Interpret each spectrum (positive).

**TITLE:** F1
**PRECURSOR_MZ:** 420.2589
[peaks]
121.0649(100.0) C8H9O+
403.2325(66.0) C20H35O8+
165.0906(63.5) C10H13O2+
133.0857(52.3) C6H13O3+
209.1154(33.2)
89.0596(31.4) C4H9O2+
93.0700(30.4) C7H9+
177.1121(25.6) C8H17O4+
91.0539(22.9) C7H7+
385.2695(18.4)
105.0455(11.9)
404.2361(9.3)
122.0685(9.1)
103.0536(8.6) C8H7+
$$$$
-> [M+NH4]+ of C20H34O8, probably OCCOCCOCCOCCOCCOCCOCCOc1ccccc1. Estimated probability 0.76. Observed at 7.0 min.
Structure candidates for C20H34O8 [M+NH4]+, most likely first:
0.76 OCCOCCOCCOCCOCCOCCOCCOc1ccccc1
0.24 something else

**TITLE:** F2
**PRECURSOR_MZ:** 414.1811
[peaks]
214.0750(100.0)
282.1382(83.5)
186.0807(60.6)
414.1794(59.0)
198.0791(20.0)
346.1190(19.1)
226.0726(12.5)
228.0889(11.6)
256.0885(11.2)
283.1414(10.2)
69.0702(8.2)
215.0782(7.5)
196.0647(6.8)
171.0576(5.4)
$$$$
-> Precursor loses C5H8 to 346.1190, C5H8O4 to 282.1382. By mass alone: 69.0702 C5H9+. No confident formula. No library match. Observed at 7.0 min.

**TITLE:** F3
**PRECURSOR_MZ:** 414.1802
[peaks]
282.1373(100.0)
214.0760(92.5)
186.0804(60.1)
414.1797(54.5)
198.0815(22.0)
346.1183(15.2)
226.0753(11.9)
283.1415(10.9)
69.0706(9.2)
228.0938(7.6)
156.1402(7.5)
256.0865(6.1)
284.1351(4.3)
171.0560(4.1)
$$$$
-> Precursor loses C5H8 to 346.1183, C5H8O4 to 282.1373. By mass alone: 69.0706 C5H9+. No confident formula. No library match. Observed at 7.0 min.

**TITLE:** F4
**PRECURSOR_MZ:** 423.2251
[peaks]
387.2040(100.0) C20H32KN2O3+
405.2145(93.5) C20H34KN2O4+
182.1178(57.2) C10H16NO2+
168.0423(55.4) C6H11KNO2+
95.0856(54.6) C7H11+
200.1285(37.4) C10H18NO3+
224.1048(28.9) C10H19KNO2+
407.2119(22.2)
389.2011(19.7)
199.1443(16.2) C10H19N2O2+
406.2182(16.1)
388.2065(14.6)
113.0968(12.5) C7H13O+
111.0554(11.9) C5H7N2O+
$$$$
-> Tentative composition C20H36KN2O5+. Another ion of the same compound would help confirm this. Estimated probability 0.82. Observed at 7.0 min.

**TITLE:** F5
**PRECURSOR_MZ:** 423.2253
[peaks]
405.2142(100.0) C20H34KN2O4+
387.2039(99.5) C20H32KN2O3+
168.0424(71.9) C6H11KNO2+
182.1178(64.9) C10H16NO2+
95.0857(61.8) C7H11+
200.1281(34.6) C10H18NO3+
224.1046(30.3) C10H19KNO2+
389.2027(24.4)
60.0451(19.9) C2H6NO+
407.2115(19.1)
81.0699(16.4) C6H9+
406.2174(16.1)
199.1445(15.9) C10H19N2O2+
388.2071(13.5)
$$$$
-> Tentative composition C20H36KN2O5+. Another ion of the same compound would help confirm this. Estimated probability 0.80. Observed at 7.1 min.

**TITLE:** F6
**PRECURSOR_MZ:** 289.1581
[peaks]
207.0798(100.0) C7H15N2O3S+
125.0017(75.4)
289.1579(39.7) C13H25N2O3S+ precursor
125.1075(15.0) C7H13N2+
83.0860(11.3) C6H11+
105.0704(6.8) C8H9+
208.0828(5.1)
167.0601(3.8)
55.0549(2.9)
212.0832(2.4)
185.0728(2.2)
$$$$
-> Tentative composition C13H25N2O3S+. Estimated probability 0.67. Observed at 7.1 min.
Structure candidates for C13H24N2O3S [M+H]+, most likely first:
0.46 (cyclohexylamino)-cyclohexyliminomethanesulfonic acid, O=S(=O)(O)C(=NC1CCCCC1)NC1CCCCC1
0.54 something else

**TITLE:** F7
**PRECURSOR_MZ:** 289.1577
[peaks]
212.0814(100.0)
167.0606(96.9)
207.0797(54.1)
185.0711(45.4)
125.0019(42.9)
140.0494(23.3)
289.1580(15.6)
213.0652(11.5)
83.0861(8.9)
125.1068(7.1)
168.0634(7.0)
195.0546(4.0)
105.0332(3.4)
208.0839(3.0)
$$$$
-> By mass alone: 125.1068 C7H13N2+, 83.0861 C6H11+. No confident formula. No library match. Observed at 7.1 min.

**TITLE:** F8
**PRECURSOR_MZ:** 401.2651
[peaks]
383.2534(100.0) C20H35N2O5+
109.1009(24.4) C8H13+
384.2572(17.9)
257.1494(13.1) C12H21N2O4+
196.1331(10.6) C11H18NO2+
111.0557(9.7) C5H7N2O+
364.2676(8.6)
401.2655(6.4) C20H37N2O6+ precursor
152.1073(5.6) C9H14NO+
84.0811(4.8) C5H10N+
102.0916(4.1) C5H12NO+
97.0392(3.6)
110.1039(2.6)
382.2776(2.4)
$$$$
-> C20H37N2O6+; most likely C20H36N2O6 as [M+H]+. No structure assigned. Estimated probability 0.86. Observed at 7.1 min.
Structure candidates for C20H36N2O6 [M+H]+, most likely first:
0.44 CC(C)CCCCC(=O)NC(CO)C(=O)NC(CC(C)C)C(=O)C1(CO)CO1
0.06 CC1(C)CC(C(=O)OCCOC(=O)C2CC(C)(C)N(O)C2(C)C)C(C)(C)N1O
0.50 something else

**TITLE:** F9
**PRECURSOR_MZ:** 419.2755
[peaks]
401.2651(100.0) C20H37N2O6+
383.2544(85.0) C20H35N2O5+
196.1335(57.7) C11H18NO2+
109.1016(40.8) C8H13+
214.1442(38.6) C11H20NO3+
206.1390(29.4) C9H20NO4+
150.0764(27.9) C5H12NO4+
419.2752(26.6) C20H39N2O7+ precursor
402.2683(22.7)
384.2579(20.4)
213.1605(16.2) C11H21N2O2+
231.1708(6.3) C11H23N2O3+
186.1490(6.0) C10H20NO2+
97.0292(5.9) C5H5O2+
$$$$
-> C20H39N2O7+; most likely C20H38N2O7 as [M+H]+. No structure assigned. Estimated probability 0.79. Observed at 7.1 min.

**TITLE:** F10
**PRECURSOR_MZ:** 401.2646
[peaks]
383.2540(100.0) C20H35N2O5+
109.1015(24.7) C8H13+
384.2583(20.6)
364.2675(16.3)
196.1335(13.1) C11H18NO2+
257.1494(12.5) C12H21N2O4+
111.0558(9.9) C5H7N2O+
102.0917(8.4) C5H12NO+
152.1072(7.6) C9H14NO+
401.2643(5.0) C20H37N2O6+ precursor
224.1281(4.2) C12H18NO3+
97.0393(3.9)
84.0809(3.7)
95.0864(3.6)
$$$$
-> C20H37N2O6+; most likely C20H36N2O6 as [M+H]+. No structure assigned. Estimated probability 0.86. Observed at 7.1 min.
Structure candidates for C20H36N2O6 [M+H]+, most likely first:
0.44 CC(C)CCCCC(=O)NC(CO)C(=O)NC(CC(C)C)C(=O)C1(CO)CO1
0.06 CC1(C)CC(C(=O)OCCOC(=O)C2CC(C)(C)N(O)C2(C)C)C(C)(C)N1O
0.50 something else

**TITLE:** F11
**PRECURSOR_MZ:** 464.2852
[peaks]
121.0648(100.0) C8H9O+
447.2580(57.1) C22H39O9+
165.0910(48.3) C10H13O2+
133.0860(43.7) C6H13O3+
89.0598(27.0) C4H9O2+
177.1126(24.4) C8H17O4+
209.1169(23.4) C12H17O3+
93.0697(20.5) C7H9+
464.2842(13.2) C22H42NO9+ precursor
448.2608(11.4)
91.0545(10.0) C7H7+
147.0808(5.6) C10H11O+
122.0691(5.5)
221.1394(4.9) C10H21O5+
$$$$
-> Tentatively OCCOCCOCCOCCOCCOCCOCCOCCOc1ccccc1 (C22H38O9, [M+NH4]+). Class: Phenol ethers. Estimated probability 0.66. Observed at 7.1 min.
Structure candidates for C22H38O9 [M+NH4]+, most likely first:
0.66 OCCOCCOCCOCCOCCOCCOCCOCCOc1ccccc1
0.34 something else

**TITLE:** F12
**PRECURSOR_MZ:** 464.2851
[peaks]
121.0653(100.0) C8H9O+
133.0857(51.8) C6H13O3+
89.0601(43.5) C4H9O2+
165.0906(34.4) C10H13O2+
447.2589(33.8) C22H39O9+
93.0702(28.5) C7H9+
177.1130(23.0) C8H17O4+
209.1164(20.0) C12H17O3+
91.0539(12.3) C7H7+
87.0469(9.2)
448.2593(7.1)
464.2861(6.9) C22H42NO9+ precursor
105.0474(6.4)
166.0952(6.3)
$$$$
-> Tentatively OCCOCCOCCOCCOCCOCCOCCOCCOc1ccccc1 (C22H38O9, [M+NH4]+). Class: Phenol ethers. Estimated probability 0.66. Observed at 7.2 min.
Structure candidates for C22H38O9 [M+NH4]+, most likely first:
0.66 OCCOCCOCCOCCOCCOCCOCCOCCOc1ccccc1
0.34 something else

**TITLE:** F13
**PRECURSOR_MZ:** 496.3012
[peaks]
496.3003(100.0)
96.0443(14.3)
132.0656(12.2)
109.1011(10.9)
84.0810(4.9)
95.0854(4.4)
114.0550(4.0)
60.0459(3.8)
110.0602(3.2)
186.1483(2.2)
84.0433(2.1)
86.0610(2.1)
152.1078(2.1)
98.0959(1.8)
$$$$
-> By mass alone: 152.1078 C9H14NO+, 132.0656 C5H10NO3+, 114.0550 C5H8NO2+, 110.0602 C6H8NO+, 109.1011 C8H13+, 98.0959 C6H12N+, 95.0854 C7H11+, 84.0810 C5H10N+. No confident formula. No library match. Observed at 7.2 min.

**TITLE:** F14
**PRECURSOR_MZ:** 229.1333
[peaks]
229.1331(100.0) C14H17N2O+ precursor
213.1012(23.7) C13H13N2O+
135.0913(14.4) C8H11N2+
214.1094(9.9) C13H14N2O+•
198.0784(8.0)
105.0434(6.0)
107.0507(5.2)
89.0335(3.6)
122.0829(3.6) C7H10N2+•
197.1090(2.6)
115.0532(2.5) C9H7+
103.0566(2.4)
185.1051(2.4)
100.1153(2.3)
$$$$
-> C14H17N2O+; most likely C14H16N2O as [M+H]+. No structure assigned. The call may need more than this one scan. Estimated probability 0.70. Observed at 7.2 min.

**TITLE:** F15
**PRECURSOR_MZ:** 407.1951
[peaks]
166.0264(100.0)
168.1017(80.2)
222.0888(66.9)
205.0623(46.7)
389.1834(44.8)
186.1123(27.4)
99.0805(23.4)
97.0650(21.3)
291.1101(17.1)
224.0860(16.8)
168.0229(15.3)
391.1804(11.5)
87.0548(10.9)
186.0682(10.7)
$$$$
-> Precursor loses H2O to 389.1834. By mass alone: 99.0805 C6H11O+, 97.0650 C6H9O+, 87.0548 C3H7N2O+. No confident formula. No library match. Observed at 7.2 min.

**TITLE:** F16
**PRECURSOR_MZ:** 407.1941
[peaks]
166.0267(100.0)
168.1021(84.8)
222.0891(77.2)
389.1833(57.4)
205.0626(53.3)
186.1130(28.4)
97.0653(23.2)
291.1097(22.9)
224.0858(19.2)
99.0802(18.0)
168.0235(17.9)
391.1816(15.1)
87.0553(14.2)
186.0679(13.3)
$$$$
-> Precursor loses H2O to 389.1833. By mass alone: 97.0653 C6H9O+, 87.0553 C3H7N2O+. No confident formula. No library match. Observed at 7.2 min.

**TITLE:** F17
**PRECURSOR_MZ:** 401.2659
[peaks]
100.0759(100.0) C5H10NO+
367.2594(85.3)
385.2687(70.0)
156.1385(55.0) C9H18NO+
109.1015(46.3) C8H13+
196.1337(35.2) C11H18NO2+
157.1416(33.8)
139.1118(29.9) C9H15O+
188.1277(28.6) C9H18NO3+
214.1438(28.3) C11H20NO3+
132.0659(26.2) C5H10NO3+
101.0786(22.3)
140.1150(21.5)
383.2544(20.4) C20H35N2O5+
$$$$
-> C20H37N2O6+; most likely C20H36N2O6 as [M+H]+. No structure assigned. This scan alone may not settle the call. Estimated probability 0.80. Observed at 7.3 min.
Structure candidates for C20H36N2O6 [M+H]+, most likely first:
0.36 CC(C)CCCCC(=O)NC(CO)C(=O)NC(CC(C)C)C(=O)C1(CO)CO1
0.05 CC1(C)CC(C(=O)OCCOC(=O)C2CC(C)(C)N(O)C2(C)C)C(C)(C)N1O
0.59 something else

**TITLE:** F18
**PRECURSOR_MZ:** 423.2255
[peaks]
387.2044(100.0) C20H32KN2O3+
405.2149(97.9) C20H34KN2O4+
182.1176(68.2) C10H16NO2+
168.0421(65.9) C6H11KNO2+
200.1285(34.8) C10H18NO3+
224.1048(31.1) C10H19KNO2+
389.2016(26.2)
407.2126(24.3)
113.0959(19.8) C7H13O+
406.2182(17.3)
388.2071(16.5)
199.1443(16.5) C10H19N2O2+
423.2245(12.0) C20H36KN2O5+ precursor
170.0393(10.2)
$$$$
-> C20H36KN2O5+; most likely C20H36N2O5 as [M+K]+. No structure assigned. Another ion of the same compound would help confirm this. Estimated probability 0.72. Observed at 7.3 min.

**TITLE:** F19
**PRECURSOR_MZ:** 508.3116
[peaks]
121.0653(100.0) C8H9O+
491.2849(51.7) C24H43O10+
508.3125(32.9) C24H46NO10+ precursor
133.0863(32.2) C6H13O3+
165.0914(29.2) C10H13O2+
89.0601(27.9) C4H9O2+
209.1178(26.3) C12H17O3+
177.1130(22.1) C8H17O4+
93.0704(18.4) C7H9+
492.2870(8.7)
91.0542(7.6) C7H7+
253.1425(7.2) C14H21O4+
122.0689(6.1)
147.0811(5.0) C10H11O+
$$$$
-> [M+NH4]+ of C24H42O10, probably OCCOCCOCCOCCOCCOCCOCCOCCOCCOc1ccccc1. Class: Phenol ethers. Estimated probability 0.75. Observed at 7.3 min.
Structure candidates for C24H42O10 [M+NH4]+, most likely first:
0.75 OCCOCCOCCOCCOCCOCCOCCOCCOCCOc1ccccc1
0.25 something else

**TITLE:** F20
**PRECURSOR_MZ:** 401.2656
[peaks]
100.0756(100.0) C5H10NO+
188.1281(95.2) C9H18NO3+
367.2593(86.1)
385.2689(77.7)
132.0659(56.8) C5H10NO3+
156.1385(55.1) C9H18NO+
109.1015(49.6) C8H13+
196.1331(49.2) C11H18NO2+
214.1437(42.4) C11H20NO3+
157.1410(39.6)
383.2512(33.9)
101.0792(31.5)
139.1117(28.7) C9H15O+
84.0811(25.7) C5H10N+
$$$$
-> C20H37N2O6+; most likely C20H36N2O6 as [M+H]+. No structure assigned. This scan alone may not settle the call. Estimated probability 0.79. Observed at 7.3 min.
Structure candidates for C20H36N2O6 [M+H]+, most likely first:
0.36 CC(C)CCCCC(=O)NC(CO)C(=O)NC(CC(C)C)C(=O)C1(CO)CO1
0.05 CC1(C)CC(C(=O)OCCOC(=O)C2CC(C)(C)N(O)C2(C)C)C(C)(C)N1O
0.59 something else

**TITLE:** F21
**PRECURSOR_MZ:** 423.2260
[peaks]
387.2041(100.0) C20H32KN2O3+
405.2150(90.7) C20H34KN2O4+
168.0423(82.7) C6H11KNO2+
182.1173(76.5) C10H16NO2+
200.1280(47.7) C10H18NO3+
113.0962(40.2) C7H13O+
199.1442(39.7) C10H19N2O2+
224.1053(36.7) C10H19KNO2+
407.2124(29.2)
389.2025(28.1)
60.0449(24.4) C2H6NO+
111.0552(22.1) C5H7N2O+
151.0154(18.3) C6H8KO2+
293.1282(13.4)
$$$$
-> Tentative composition C20H36KN2O5+. Another ion of the same compound would help confirm this. Estimated probability 0.66. Observed at 7.3 min.

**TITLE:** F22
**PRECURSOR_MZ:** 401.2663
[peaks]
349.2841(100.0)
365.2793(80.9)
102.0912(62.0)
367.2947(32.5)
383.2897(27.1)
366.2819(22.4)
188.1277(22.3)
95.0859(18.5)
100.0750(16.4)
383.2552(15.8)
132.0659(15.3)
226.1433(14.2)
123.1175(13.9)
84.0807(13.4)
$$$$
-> Tentative composition C20H37N2O6+. This scan alone may not settle the call. Observed at 7.3 min.

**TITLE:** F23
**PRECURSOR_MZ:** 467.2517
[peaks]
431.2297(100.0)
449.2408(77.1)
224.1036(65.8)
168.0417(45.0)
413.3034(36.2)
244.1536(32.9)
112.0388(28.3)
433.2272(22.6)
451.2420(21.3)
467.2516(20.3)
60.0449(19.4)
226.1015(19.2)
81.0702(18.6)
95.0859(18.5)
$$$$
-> Precursor loses H2O to 449.2408, 2 H2O to 431.2297. By mass alone: 112.0388 C5H6NO2+, 95.0859 C7H11+, 81.0702 C6H9+, 60.0449 C2H6NO+. No confident formula. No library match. Observed at 7.3 min.

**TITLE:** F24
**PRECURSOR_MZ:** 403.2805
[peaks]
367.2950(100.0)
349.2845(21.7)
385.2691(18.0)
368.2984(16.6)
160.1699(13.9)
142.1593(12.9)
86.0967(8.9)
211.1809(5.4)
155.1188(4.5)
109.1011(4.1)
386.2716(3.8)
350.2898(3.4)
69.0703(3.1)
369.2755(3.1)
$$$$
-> Ion formula C20H39N2O6+; adduct and structure open. This scan alone may not settle the call. Some main peaks are unassigned, so the spectrum may be mixed. Observed at 7.4 min.

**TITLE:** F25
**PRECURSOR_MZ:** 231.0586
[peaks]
144.0446(100.0) C9H6NO+
116.0495(30.0) C8H6N+
88.0217(15.9) C3H6NS+
89.0387(13.0) C7H5+
151.0326(9.1) C7H7N2S+
145.0481(6.6)
$$$$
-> Tentatively 3-(4,5-dihydro-1,3-thiazole-2-carbonyl)-1H-indole, O=C(C1=NCCS1)c1c[nH]c2ccccc12 (C12H10N2OS, [M+H]+). Class: Indoles and derivatives. Estimated probability 0.55. Observed at 7.4 min.
Structure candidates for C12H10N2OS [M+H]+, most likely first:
0.55 3-(4,5-dihydro-1,3-thiazole-2-carbonyl)-1H-indole, O=C(C1=NCCS1)c1c[nH]c2ccccc12
0.45 something else

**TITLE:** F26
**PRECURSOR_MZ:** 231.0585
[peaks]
144.0446(100.0) C9H6NO+
116.0495(31.4) C8H6N+
88.0216(19.6) C3H6NS+
89.0387(15.4) C7H5+
145.0478(10.8)
117.0528(2.3)
151.0328(2.2)
$$$$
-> Tentatively 3-(4,5-dihydro-1,3-thiazole-2-carbonyl)-1H-indole, O=C(C1=NCCS1)c1c[nH]c2ccccc12 (C12H10N2OS, [M+H]+). Estimated probability 0.55. Observed at 7.5 min.
Structure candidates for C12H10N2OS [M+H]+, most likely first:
0.55 3-(4,5-dihydro-1,3-thiazole-2-carbonyl)-1H-indole, O=C(C1=NCCS1)c1c[nH]c2ccccc12
0.45 something else

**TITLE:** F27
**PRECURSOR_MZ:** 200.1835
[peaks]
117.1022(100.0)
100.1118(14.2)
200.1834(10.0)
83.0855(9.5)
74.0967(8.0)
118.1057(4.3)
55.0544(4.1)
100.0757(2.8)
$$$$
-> No confident formula. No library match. Observed at 7.5 min.

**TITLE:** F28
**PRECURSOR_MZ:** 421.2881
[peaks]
385.2676(100.0) C20H37N2O5+
208.1539(35.5) C9H22NO4+
386.2701(17.7)
95.0856(14.4) C7H11+
194.1197(9.1)
154.1228(6.9) C9H16NO+
86.0964(6.6) C5H12N+
403.2757(5.8)
112.1124(3.9)
172.1328(3.7)
102.0917(3.6)
81.0706(3.0)
259.1649(2.8)
321.2519(2.8)
$$$$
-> C20H41N2O7+; most likely C20H40N2O7 as [M+H]+. No structure assigned. Class: Carboxylic acids and derivatives. Estimated probability 0.90. Observed at 7.5 min.

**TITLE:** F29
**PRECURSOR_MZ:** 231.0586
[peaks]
144.0444(100.0) C9H6NO+
116.0494(29.8) C8H6N+
88.0216(18.4) C3H6NS+
89.0384(13.4) C7H5+
145.0475(7.4)
$$$$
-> Tentatively 3-(4,5-dihydro-1,3-thiazole-2-carbonyl)-1H-indole, O=C(C1=NCCS1)c1c[nH]c2ccccc12 (C12H10N2OS, [M+H]+). Class: Indoles and derivatives. Estimated probability 0.56. Observed at 7.5 min.
Structure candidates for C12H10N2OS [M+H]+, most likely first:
0.56 3-(4,5-dihydro-1,3-thiazole-2-carbonyl)-1H-indole, O=C(C1=NCCS1)c1c[nH]c2ccccc12
0.44 something else

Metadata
Sample origin: Streptomyces sp. BRA-346
MS platform: ESI-qQTOF Impact II
Dose: 50 uM
Treatment: sodium butyrate
Medium: A1 medium
Title: Streptomyces sp. BRA-346 ChemicalElicitation
Keywords: Marine Bacteria, Chemical Elicitation, Epoxyketone peptides, Proteasome inhibitors, Metabolomics, NP3_MS_Workflow
Repository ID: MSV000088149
